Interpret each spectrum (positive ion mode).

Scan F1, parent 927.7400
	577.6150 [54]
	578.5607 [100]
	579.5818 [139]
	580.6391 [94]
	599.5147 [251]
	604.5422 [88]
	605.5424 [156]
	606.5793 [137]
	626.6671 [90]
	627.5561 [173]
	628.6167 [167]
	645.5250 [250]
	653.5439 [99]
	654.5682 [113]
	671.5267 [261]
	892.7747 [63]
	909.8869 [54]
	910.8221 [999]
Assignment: Tentative composition C61H99O6+. tR 67.2 min.

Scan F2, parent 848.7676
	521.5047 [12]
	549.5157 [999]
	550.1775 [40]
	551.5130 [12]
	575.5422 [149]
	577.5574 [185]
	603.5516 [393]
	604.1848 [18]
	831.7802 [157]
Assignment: Composition C53H102NO6+; not identified further. This scan alone may not settle the call. tR 67.3 min.

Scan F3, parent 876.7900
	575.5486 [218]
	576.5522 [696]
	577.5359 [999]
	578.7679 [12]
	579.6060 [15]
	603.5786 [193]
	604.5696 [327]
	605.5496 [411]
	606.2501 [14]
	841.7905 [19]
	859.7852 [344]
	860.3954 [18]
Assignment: Tentative composition C55H104NO6+. What was isolated is the M+2 isotope of that ion. tR 67.3 min.

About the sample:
Organism or sample type: Homo sapiens
MS platform: LTQ Orbitrap Velos
Preparation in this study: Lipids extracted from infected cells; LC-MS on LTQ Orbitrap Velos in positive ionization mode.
Dose: MOI 5
Time: 72 h post-infection
Strain: 2B4
Material: cells
Treatment: icSARS-CoV infection
Method: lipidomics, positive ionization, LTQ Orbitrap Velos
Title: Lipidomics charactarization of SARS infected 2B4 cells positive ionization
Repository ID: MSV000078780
